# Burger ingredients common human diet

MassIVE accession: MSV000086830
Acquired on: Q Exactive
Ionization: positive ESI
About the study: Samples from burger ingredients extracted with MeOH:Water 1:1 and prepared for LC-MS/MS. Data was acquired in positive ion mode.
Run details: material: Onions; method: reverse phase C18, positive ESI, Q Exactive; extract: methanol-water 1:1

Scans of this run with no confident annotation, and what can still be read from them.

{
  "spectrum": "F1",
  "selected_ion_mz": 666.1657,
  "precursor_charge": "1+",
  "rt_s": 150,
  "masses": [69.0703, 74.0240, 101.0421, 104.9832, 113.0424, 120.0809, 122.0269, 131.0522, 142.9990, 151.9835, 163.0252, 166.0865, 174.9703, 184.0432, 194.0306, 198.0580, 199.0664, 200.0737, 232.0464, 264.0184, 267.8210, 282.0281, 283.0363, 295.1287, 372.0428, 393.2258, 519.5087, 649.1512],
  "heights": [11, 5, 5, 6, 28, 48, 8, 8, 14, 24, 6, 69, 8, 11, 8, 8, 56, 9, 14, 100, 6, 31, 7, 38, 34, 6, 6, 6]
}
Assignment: Fragments with one fitting formula: 120.0809 C8H10N+, 69.0703 C5H9+. Formula: undetermined. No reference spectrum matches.

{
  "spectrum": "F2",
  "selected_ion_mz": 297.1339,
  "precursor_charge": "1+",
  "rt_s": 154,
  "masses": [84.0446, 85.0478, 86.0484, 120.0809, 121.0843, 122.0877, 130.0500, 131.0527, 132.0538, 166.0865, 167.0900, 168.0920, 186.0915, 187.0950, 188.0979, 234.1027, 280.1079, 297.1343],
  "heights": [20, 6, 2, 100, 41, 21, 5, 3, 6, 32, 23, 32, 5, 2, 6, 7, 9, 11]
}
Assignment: Formula candidates: C16H17N4O2+ (51% of fragment height). Top candidate: [M+H]+ of C16H16N4O2. Assuming C16H17N4O2+: assigned ions: 280.1079 C16H14N3O2+, 234.1027 C15H12N3+, 186.0915 C12H12NO+, 166.0865 C9H12NO2+, 120.0809 C8H10N+, 84.0446 C4H6NO+. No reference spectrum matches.

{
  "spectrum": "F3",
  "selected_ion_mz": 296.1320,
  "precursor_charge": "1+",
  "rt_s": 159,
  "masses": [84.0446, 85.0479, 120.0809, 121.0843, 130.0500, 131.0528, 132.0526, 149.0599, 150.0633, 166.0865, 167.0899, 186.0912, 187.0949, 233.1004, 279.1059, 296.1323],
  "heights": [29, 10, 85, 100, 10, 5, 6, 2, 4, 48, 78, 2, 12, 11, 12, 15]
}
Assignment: Losses from the precursor: NH3 to 279.1059, C5H7NO3 to 167.0899. Fragments with one fitting formula: 130.0500 C5H8NO3+, 120.0809 C8H10N+, 84.0446 C4H6NO+. Formula: undetermined. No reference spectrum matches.

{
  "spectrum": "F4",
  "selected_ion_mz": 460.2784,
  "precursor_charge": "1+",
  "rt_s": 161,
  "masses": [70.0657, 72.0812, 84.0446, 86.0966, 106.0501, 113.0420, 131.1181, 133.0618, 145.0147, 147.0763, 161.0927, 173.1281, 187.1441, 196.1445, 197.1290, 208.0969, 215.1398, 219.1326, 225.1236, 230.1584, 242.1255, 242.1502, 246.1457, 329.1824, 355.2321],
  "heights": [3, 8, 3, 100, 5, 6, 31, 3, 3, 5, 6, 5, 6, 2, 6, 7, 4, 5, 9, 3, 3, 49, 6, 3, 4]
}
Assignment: Fragments with one fitting formula: 161.0927 C6H13N2O3+, 147.0763 C5H11N2O3+, 131.1181 C6H15N2O+, 86.0966 C5H12N+, 72.0812 C4H10N+. Formula: undetermined. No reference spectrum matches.

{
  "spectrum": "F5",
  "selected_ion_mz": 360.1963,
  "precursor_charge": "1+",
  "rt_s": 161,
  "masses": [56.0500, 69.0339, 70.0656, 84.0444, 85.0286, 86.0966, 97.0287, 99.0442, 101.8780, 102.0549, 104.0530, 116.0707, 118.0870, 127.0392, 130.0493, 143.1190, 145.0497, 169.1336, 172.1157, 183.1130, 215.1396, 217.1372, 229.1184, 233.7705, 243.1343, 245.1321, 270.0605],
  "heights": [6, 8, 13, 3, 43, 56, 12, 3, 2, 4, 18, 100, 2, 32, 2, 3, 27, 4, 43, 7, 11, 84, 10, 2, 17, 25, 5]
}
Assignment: Fragments with one fitting formula: 145.0497 C6H9O4+, 127.0392 C6H7O3+, 116.0707 C5H10NO2+, 97.0287 C5H5O2+, 86.0966 C5H12N+, 85.0286 C4H5O2+, 70.0656 C4H8N+, 69.0339 C4H5O+, 56.0500 C3H6N+. Formula candidates: C16H30N3O4S+ (98% of fragment height). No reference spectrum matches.

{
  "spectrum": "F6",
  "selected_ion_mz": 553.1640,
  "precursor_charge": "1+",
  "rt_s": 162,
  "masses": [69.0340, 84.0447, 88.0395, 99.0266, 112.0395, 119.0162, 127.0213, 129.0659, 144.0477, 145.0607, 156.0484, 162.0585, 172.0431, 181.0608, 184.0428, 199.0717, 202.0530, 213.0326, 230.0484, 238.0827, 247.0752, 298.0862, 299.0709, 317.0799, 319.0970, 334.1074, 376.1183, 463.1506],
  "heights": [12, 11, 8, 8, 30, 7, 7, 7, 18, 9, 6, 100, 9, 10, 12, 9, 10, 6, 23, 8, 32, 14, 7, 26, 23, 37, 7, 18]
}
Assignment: Fragments with one fitting formula: 145.0607 C5H9N2O3+, 129.0659 C5H9N2O2+, 112.0395 C5H6NO2+, 88.0395 C3H6NO2+, 84.0447 C4H6NO+, 69.0340 C4H5O+. Formula candidates: C28H29N2O8S+ (100% of fragment height). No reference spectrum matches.

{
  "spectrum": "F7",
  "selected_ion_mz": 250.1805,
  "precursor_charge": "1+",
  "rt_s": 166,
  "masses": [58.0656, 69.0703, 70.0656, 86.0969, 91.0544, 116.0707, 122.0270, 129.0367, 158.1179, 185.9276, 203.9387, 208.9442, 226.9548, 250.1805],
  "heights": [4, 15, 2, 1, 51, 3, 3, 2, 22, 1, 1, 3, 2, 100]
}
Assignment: Ion C15H24NO2+, likely [M]+ of C15H24NO2; structure open. (p = 0.87).
Chance of each structure for C15H24NO2 [M]+: C[N+](C)(CCCCCC(=O)O)Cc1ccccc1 (in silico), p=0.23; something else, p=0.77
Peaks: 250.1805 = C15H24NO2+ (precursor); 158.1179 = C8H16NO2+ (C7H8 lost); 116.0707 = C5H10NO2+ (C10H14 lost); 91.0544 = C7H7+ (C8H17NO2 lost); 69.0703 = C5H9+ (C10H15NO2 lost); 58.0656 = C3H8N+ (C12H16O2 lost)

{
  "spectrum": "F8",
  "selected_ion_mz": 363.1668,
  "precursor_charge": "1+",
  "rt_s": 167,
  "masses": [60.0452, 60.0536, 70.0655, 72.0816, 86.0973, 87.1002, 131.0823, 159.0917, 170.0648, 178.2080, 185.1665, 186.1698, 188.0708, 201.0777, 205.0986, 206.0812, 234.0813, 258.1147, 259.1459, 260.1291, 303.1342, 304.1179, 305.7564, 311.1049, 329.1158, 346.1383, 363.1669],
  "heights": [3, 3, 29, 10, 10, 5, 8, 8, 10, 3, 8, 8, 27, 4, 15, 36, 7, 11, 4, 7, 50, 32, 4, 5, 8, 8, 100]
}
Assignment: Ion C17H23N4O5+, likely [M+H]+ of C17H22N4O5; structure open. (p = 0.73).
Chance of each structure for C17H22N4O5 [M+H]+: CC(O)C(NC(=O)CN)C(=O)NC(Cc1c[nH]c2ccccc12)C(=O)O, p=0.14; CC(NC(=O)C(N)CO)C(=O)NC(Cc1c[nH]c2ccccc12)C(=O)O, p=0.11; CC(N)C(=O)NC(CO)C(=O)NC(Cc1c[nH]c2ccccc12)C(=O)O, p=0.04; CC(O)C(N)C(=O)NCC(=O)NC(Cc1c[nH]c2ccccc12)C(=O)O, p=0.03; something else, p=0.68
Peaks: 363.1669 = C17H23N4O5+ (precursor); 304.1179 = C16H18NO5+ (CH5N3 lost); 303.1342 = C16H19N2O4+ (CH4N2O lost); 260.1291 = C15H18NO3+ (C2H5N3O2 lost); 206.0812 = C11H12NO3+ (C6H11N3O2 lost); 201.0777 = C10H9N4O+ (C7H14O4 lost); 188.0708 = C11H10NO2+ (C6H13N3O3 lost); 159.0917 = C10H11N2+; 131.0823 = C5H11N2O2+; 86.0973 = C5H12N+; 72.0816 = C4H10N+; 70.0655 = C4H8N+; 60.0452 = C2H6NO+
